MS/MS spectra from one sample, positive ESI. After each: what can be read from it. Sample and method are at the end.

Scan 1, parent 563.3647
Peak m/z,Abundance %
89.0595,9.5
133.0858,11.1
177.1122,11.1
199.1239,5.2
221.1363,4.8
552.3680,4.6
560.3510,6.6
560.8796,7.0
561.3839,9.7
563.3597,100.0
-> Fragments with one fitting formula: 133.0858 C6H13O3+, 89.0595 C4H9O2+. Possible markers: 133.0858 (polyethylene glycol unit), 89.0595 (polyethylene glycol unit). Retention time: 6.3 min.

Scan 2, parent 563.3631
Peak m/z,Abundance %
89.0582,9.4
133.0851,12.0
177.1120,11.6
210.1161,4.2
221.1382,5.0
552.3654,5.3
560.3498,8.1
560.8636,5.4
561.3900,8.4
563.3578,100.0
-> Fragments with one fitting formula: 133.0851 C6H13O3+. Possible markers: 133.0851 (polyethylene glycol unit). Retention time: 6.3 min.

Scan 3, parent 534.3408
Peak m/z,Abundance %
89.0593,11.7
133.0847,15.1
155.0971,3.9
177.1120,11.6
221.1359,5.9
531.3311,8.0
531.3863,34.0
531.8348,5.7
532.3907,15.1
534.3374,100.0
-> Fragments with one fitting formula: 89.0593 C4H9O2+. Possible markers: 89.0593 (polyethylene glycol unit). Retention time: 6.3 min.

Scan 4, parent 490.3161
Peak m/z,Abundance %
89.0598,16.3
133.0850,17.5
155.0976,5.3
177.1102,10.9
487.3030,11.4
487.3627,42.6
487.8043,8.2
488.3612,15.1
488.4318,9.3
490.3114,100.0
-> Fragments with one fitting formula: 133.0850 C6H13O3+, 89.0598 C4H9O2+. Possible markers: 133.0850 (polyethylene glycol unit), 89.0598 (polyethylene glycol unit). Retention time: 6.3 min.

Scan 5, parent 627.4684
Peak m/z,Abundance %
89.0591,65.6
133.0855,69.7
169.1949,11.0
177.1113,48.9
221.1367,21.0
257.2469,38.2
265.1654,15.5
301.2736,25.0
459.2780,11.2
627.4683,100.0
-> Fragments with one fitting formula: 169.1949 C12H25+, 133.0855 C6H13O3+, 89.0591 C4H9O2+. Possible markers: 133.0855 (polyethylene glycol unit), 89.0591 (polyethylene glycol unit). Retention time: 6.4 min.

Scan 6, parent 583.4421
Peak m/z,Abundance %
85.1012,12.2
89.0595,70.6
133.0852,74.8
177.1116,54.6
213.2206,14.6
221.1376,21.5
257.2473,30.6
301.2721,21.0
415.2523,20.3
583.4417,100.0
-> Tentatively Polidocanol, CCCCCCCCCCCCOCCOCCOCCOCCOCCOCCOCCOCCOCCO or a related isomer (C30H62O10, [M+H]+). Likely class: Organooxygen compounds. Estimated probability 0.58. Retention time: 6.4 min.
Fragment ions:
- 85.1012 C6H13+
- 89.0595 C4H9O2+
- 133.0852 C6H13O3+
- 213.2206 C14H29O+
- 221.1376 C10H21O5+
- 257.2473 C16H33O2+
- 301.2721 C18H37O3+
- 415.2523 C18H39O10+
- 583.4417 C30H63O10+ (precursor)
Chance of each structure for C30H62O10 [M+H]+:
- Polidocanol, CCCCCCCCCCCCOCCOCCOCCOCCOCCOCCOCCOCCOCCO (0.58)
- other (0.42)

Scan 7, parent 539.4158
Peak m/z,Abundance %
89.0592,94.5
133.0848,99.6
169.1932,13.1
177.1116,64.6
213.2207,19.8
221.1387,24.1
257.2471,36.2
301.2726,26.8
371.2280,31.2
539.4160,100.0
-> Tentative formulas, best first: C28H59O9+ 0.62. Top candidate: [M+H]+ of C28H58O9. Assuming C28H59O9+: assigned ions: 301.2726 C18H37O3+, 257.2471 C16H33O2+, 213.2207 C14H29O+, 133.0848 C6H13O3+, 89.0592 C4H9O2+. Retention time: 6.4 min.

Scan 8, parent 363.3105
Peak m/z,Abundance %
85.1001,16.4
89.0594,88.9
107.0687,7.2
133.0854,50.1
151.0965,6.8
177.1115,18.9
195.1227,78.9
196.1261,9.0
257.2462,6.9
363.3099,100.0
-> Tentatively 3,6,9,12-Tetraoxatetracosan-1-ol, CCCCCCCCCCCCOCCOCCOCCOCCO or a related isomer (C20H42O5, [M+H]+). Likely class: Organooxygen compounds. Estimated probability 0.58. Retention time: 6.5 min.
Fragment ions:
- 85.1001 C6H13+
- 107.0687 C4H11O3+
- 151.0965 C6H15O4+
- 257.2462 C16H33O2+
- 363.3099 C20H43O5+ (precursor)
Chance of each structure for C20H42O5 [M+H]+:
- 3,6,9,12-Tetraoxatetracosan-1-ol, CCCCCCCCCCCCOCCOCCOCCOCCO (0.41)
- other (0.59)

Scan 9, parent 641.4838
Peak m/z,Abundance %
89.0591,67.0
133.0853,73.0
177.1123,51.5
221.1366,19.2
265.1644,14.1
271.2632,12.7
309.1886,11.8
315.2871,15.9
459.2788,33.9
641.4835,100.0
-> Tentatively C13-Alcohol-10-ethoxylate, CCCCCCCCCCCCCOCCOCCOCCOCCOCCOCCOCCOCCOCCOCCO or a related isomer (C33H68O11, [M+H]+). Likely class: Organooxygen compounds. Estimated probability 0.51. Retention time: 6.5 min.
Fragment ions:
- 89.0591 C4H9O2+
- 133.0853 C6H13O3+
- 221.1366 C10H21O5+
- 265.1644 C12H25O6+
- 309.1886 C14H29O7+
- 315.2871 C19H39O3+
- 459.2788 C20H43O11+
- 641.4835 C33H69O11+ (precursor)
Chance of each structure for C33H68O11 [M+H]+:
- C13-Alcohol-10-ethoxylate, CCCCCCCCCCCCCOCCOCCOCCOCCOCCOCCOCCOCCOCCOCCO (0.34)
- CC(C)CCCCCCCCCCOCCOCCOCCOCCOCCOCCOCCOCCOCCOCCO (0.03)
- other (0.63)

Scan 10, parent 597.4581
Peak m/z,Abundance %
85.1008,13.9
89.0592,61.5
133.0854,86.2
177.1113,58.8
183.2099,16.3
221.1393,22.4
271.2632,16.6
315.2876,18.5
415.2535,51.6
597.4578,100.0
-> Fragments with one fitting formula: 133.0854 C6H13O3+, 89.0592 C4H9O2+, 85.1008 C6H13+. Possible markers: 133.0854 (polyethylene glycol unit), 89.0592 (polyethylene glycol unit). Retention time: 6.5 min.

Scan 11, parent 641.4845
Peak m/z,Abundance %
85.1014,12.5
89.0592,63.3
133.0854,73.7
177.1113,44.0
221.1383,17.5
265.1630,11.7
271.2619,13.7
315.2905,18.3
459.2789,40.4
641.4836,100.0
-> Tentatively C13-Alcohol-10-ethoxylate, CCCCCCCCCCCCCOCCOCCOCCOCCOCCOCCOCCOCCOCCOCCO or a related isomer (C33H68O11, [M+H]+). Likely class: Organooxygen compounds. Estimated probability 0.51. Retention time: 6.5 min.
Fragment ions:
- 85.1014 C6H13+
- 89.0592 C4H9O2+
- 133.0854 C6H13O3+
- 265.1630 C12H25O6+
- 271.2619 C17H35O2+
- 459.2789 C20H43O11+
- 641.4836 C33H69O11+ (precursor)
Chance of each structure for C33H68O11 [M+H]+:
- C13-Alcohol-10-ethoxylate, CCCCCCCCCCCCCOCCOCCOCCOCCOCCOCCOCCOCCOCCOCCO (0.34)
- CC(C)CCCCCCCCCCOCCOCCOCCOCCOCCOCCOCCOCCOCCOCCO (0.03)
- other (0.63)

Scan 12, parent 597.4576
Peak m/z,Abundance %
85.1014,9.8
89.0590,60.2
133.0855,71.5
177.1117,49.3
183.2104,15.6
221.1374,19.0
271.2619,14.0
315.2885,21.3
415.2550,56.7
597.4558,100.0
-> Ion C31H65O10+, likely [M+H]+ of C31H64O10; structure open. Likely class: Organooxygen compounds. Estimated probability 0.84. Retention time: 6.5 min.
Fragment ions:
- 85.1014 C6H13+
- 89.0590 C4H9O2+
- 133.0855 C6H13O3+
- 183.2104 C13H27+
- 221.1374 C10H21O5+
- 271.2619 C17H35O2+
- 315.2885 C19H39O3+
- 597.4558 C31H65O10+ (precursor)
Chance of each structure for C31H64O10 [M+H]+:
- CCCCCCCCCCCCCOCCOCCOCCOCCOCCOCCOCCOCCOCCO (0.35)
- CCCCCCCCCCC(C)COCCOCCOCCOCCOCCOCCOCCOCCOCCO (0.04)
- CC(C)CCCCCCCCCCOCCOCCOCCOCCOCCOCCOCCOCCOCCO (0.04)
- CCCCCCCC(CCCCC)OCCOCCOCCOCCOCCOCCOCCOCCOCCO (0.03)
- other (0.54)

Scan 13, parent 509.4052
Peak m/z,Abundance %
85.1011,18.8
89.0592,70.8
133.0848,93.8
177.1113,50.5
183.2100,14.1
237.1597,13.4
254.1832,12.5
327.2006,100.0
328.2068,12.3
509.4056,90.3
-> Tentative formulas, best first: C27H57O8+ 0.65. Top candidate: [M+H]+ of C27H56O8. Assuming C27H57O8+: fragment formulas: 327.2006 C14H31O8+, 183.2100 C13H27+, 85.1011 C6H13+. Retention time: 6.6 min.

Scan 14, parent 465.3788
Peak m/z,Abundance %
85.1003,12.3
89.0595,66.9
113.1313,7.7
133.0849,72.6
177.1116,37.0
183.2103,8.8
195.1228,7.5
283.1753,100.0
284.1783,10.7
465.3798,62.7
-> Fragments with one fitting formula: 113.1313 C8H17+, 89.0595 C4H9O2+, 85.1003 C6H13+. Possible markers: 89.0595 (polyethylene glycol unit). Retention time: 6.6 min.

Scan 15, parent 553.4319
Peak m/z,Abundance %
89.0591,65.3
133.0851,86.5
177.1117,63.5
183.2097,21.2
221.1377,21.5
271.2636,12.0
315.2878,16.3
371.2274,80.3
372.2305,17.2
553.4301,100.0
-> Ion C29H61O9+, likely [M+H]+ of C29H60O9; structure open. This scan alone may not settle the call. Estimated probability 0.70. Retention time: 6.7 min.
Fragment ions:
- 89.0591 C4H9O2+
- 133.0851 C6H13O3+
- 183.2097 C13H27+
- 221.1377 C10H21O5+
- 315.2878 C19H39O3+
- 553.4301 C29H61O9+ (precursor)

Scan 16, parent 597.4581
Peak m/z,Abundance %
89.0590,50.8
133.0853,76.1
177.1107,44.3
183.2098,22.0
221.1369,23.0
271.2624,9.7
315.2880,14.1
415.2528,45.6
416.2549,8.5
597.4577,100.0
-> Tentative formulas, best first: C31H65O10+ 0.72. Top candidate: [M+H]+ of C31H64O10. Assuming C31H65O10+: peaks explained: 415.2528 C18H39O10+, 315.2880 C19H39O3+, 271.2624 C17H35O2+, 221.1369 C10H21O5+, 183.2098 C13H27+, 133.0853 C6H13O3+, 89.0590 C4H9O2+. Retention time: 6.7 min.

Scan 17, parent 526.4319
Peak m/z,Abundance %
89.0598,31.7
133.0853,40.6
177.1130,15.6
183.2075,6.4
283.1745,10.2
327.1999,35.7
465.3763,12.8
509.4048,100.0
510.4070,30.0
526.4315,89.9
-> Best ion formula, uncertain: C27H60NO8+. This ion alone may not settle the call. Estimated probability 0.86. Retention time: 6.7 min.
Fragment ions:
- 283.1745 C12H27O7+
- 327.1999 C14H31O8+
- 465.3763 C25H53O7+
- 526.4315 C27H60NO8+ (precursor)

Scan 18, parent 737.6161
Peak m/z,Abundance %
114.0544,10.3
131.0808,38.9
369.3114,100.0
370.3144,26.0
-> Best ion formula, uncertain: C42H81N4O6+. Estimated probability 0.87. Retention time: 6.7 min.
Fragment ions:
- 114.0544 C5H8NO2+
- 131.0808 C5H11N2O2+
- 369.3114 C24H39N3+•

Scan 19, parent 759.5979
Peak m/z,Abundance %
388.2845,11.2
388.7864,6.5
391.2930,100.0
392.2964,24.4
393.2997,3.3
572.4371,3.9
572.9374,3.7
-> Ion C42H80N4NaO6+, likely [2M+Na]+ of C21H40N2O3; structure open. This ion alone may not settle the call. Estimated probability 0.73. Retention time: 6.7 min.
Fragment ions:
- 391.2930 C23H39N2O3+

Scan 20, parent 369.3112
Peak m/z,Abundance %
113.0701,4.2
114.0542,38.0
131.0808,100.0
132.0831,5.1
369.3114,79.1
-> Tentative formulas, best first: C21H41N2O3+ 0.87. Assuming C21H41N2O3+: assigned ions: 131.0808 C5H11N2O2+, 114.0542 C5H8NO2+, 113.0701 C5H9N2O+. Retention time: 6.7 min.

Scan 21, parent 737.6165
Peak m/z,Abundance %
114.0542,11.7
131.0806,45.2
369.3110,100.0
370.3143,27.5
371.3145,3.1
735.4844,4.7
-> Best ion formula, uncertain: C42H81N4O6+. Estimated probability 0.87. Retention time: 6.7 min.
Fragment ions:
- 114.0542 C5H8NO2+
- 131.0806 C5H11N2O2+
- 369.3110 C24H39N3+•

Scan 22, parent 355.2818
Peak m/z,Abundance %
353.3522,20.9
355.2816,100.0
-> Composition C19H40NaO4+; not identified further. This ion alone may not settle the call. Retention time: 6.7 min.

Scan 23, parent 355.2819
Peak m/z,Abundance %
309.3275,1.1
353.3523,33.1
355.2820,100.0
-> Best ion formula, uncertain: C19H40NaO4+. This ion alone may not settle the call. Retention time: 6.8 min.

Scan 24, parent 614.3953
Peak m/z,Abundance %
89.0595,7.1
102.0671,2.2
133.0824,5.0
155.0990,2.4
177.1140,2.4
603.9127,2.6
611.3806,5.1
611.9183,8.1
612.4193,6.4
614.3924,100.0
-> Fragments with one fitting formula: 89.0595 C4H9O2+. Possible markers: 89.0595 (polyethylene glycol unit). Retention time: 6.8 min.

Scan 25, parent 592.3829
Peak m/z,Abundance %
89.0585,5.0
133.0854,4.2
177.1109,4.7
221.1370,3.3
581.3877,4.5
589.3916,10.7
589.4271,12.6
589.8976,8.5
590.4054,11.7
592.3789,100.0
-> Fragments with one fitting formula: 133.0854 C6H13O3+, 89.0585 C4H9O2+. Possible markers: 133.0854 (polyethylene glycol unit), 89.0585 (polyethylene glycol unit). Retention time: 6.9 min.

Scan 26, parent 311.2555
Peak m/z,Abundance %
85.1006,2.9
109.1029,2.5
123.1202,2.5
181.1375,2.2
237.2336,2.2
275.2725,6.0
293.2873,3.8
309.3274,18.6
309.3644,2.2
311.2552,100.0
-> Composition C17H36NaO3+; not identified further. This ion alone may not settle the call. Retention time: 6.9 min.

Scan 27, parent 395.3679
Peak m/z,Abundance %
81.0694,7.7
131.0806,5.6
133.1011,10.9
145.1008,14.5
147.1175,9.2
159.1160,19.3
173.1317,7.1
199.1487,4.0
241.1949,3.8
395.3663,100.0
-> Best ion formula, uncertain: C29H47+. Likely class: Steroids and steroid derivatives. Estimated probability 0.88. Retention time: 6.9 min.
Fragment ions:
- 81.0694 C6H9+
- 133.1011 C10H13+
- 145.1008 C11H13+
- 159.1160 C12H15+
- 173.1317 C13H17+
- 241.1949 C18H25+
- 395.3663 C29H47+ (precursor)
Chance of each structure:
- Ikshusterol, CCC(CCC(C)C1CCC2C3C(O)C=C4CC(O)CCC4(C)C3CCC12C)C(C)C as [M+H-2H2O]+ (0.19)
- Stigmast-4-ene-3,6-diol, CCC(CCC(C)C1CCC2C3CC(O)C4=CC(O)CCC4(C)C3CCC12C)C(C)C as [M+H-2H2O]+ (0.04)
- CCC(CCC(C)C1CCC2C3C=CC4=CC=CCC4(C)C3CCC12C)C(C)C as [M+H]+ (0.04)
- other (0.73)

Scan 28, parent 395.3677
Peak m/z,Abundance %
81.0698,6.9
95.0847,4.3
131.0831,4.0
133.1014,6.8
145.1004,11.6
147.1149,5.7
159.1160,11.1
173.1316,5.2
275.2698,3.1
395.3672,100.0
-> Best ion formula, uncertain: C29H47+. Likely class: Steroids and steroid derivatives. Estimated probability 0.88. Retention time: 6.9 min.
Fragment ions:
- 81.0698 C6H9+
- 95.0847 C7H11+
- 133.1014 C10H13+
- 145.1004 C11H13+
- 159.1160 C12H15+
- 173.1316 C13H17+
- 395.3672 C29H47+ (precursor)
Chance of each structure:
- Ikshusterol, CCC(CCC(C)C1CCC2C3C(O)C=C4CC(O)CCC4(C)C3CCC12C)C(C)C as [M+H-2H2O]+ (0.19)
- Stigmast-4-ene-3,6-diol, CCC(CCC(C)C1CCC2C3CC(O)C4=CC(O)CCC4(C)C3CCC12C)C(C)C as [M+H-2H2O]+ (0.04)
- CCC(CCC(C)C1CCC2C3C=CC4=CC=CCC4(C)C3CCC12C)C(C)C as [M+H]+ (0.04)
- other (0.73)

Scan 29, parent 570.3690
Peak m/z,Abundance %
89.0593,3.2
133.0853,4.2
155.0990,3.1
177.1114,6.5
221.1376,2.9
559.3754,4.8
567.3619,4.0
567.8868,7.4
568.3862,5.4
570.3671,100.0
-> Fragments with one fitting formula: 133.0853 C6H13O3+, 89.0593 C4H9O2+. Possible markers: 133.0853 (polyethylene glycol unit), 89.0593 (polyethylene glycol unit). Retention time: 6.9 min.

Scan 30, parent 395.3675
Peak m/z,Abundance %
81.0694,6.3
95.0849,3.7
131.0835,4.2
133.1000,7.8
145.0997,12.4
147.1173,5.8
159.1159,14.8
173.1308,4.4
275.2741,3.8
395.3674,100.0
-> Best ion formula, uncertain: C29H47+. Likely class: Steroids and steroid derivatives. Estimated probability 0.88. Retention time: 6.9 min.
Fragment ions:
- 81.0694 C6H9+
- 95.0849 C7H11+
- 133.1000 C10H13+
- 145.0997 C11H13+
- 159.1159 C12H15+
- 173.1308 C13H17+
- 395.3674 C29H47+ (precursor)
Chance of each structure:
- Ikshusterol, CCC(CCC(C)C1CCC2C3C(O)C=C4CC(O)CCC4(C)C3CCC12C)C(C)C as [M+H-2H2O]+ (0.19)
- Stigmast-4-ene-3,6-diol, CCC(CCC(C)C1CCC2C3CC(O)C4=CC(O)CCC4(C)C3CCC12C)C(C)C as [M+H-2H2O]+ (0.04)
- CCC(CCC(C)C1CCC2C3C=CC4=CC=CCC4(C)C3CCC12C)C(C)C as [M+H]+ (0.04)
- other (0.73)

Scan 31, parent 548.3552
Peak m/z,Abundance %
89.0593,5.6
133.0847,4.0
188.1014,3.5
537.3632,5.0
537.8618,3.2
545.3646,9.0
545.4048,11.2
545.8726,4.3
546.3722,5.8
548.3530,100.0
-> Fragments with one fitting formula: 89.0593 C4H9O2+. Possible markers: 89.0593 (polyethylene glycol unit). Retention time: 6.9 min.

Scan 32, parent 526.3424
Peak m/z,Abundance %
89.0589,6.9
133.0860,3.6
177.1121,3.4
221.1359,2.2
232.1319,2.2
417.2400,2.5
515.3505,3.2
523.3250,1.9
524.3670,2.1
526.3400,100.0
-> Fragments with one fitting formula: 89.0589 C4H9O2+. Possible markers: 89.0589 (polyethylene glycol unit). Retention time: 6.9 min.

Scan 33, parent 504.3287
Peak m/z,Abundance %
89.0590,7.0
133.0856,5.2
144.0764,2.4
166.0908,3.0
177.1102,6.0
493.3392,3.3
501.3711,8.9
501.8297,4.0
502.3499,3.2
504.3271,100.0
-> Fragments with one fitting formula: 133.0856 C6H13O3+, 89.0590 C4H9O2+. Possible markers: 133.0856 (polyethylene glycol unit), 89.0590 (polyethylene glycol unit). Retention time: 6.9 min.

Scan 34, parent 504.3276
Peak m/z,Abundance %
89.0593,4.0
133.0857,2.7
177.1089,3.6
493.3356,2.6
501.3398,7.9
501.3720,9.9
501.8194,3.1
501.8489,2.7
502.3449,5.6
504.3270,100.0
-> Fragments with one fitting formula: 133.0857 C6H13O3+, 89.0593 C4H9O2+. Possible markers: 133.0857 (polyethylene glycol unit), 89.0593 (polyethylene glycol unit). Retention time: 6.9 min.
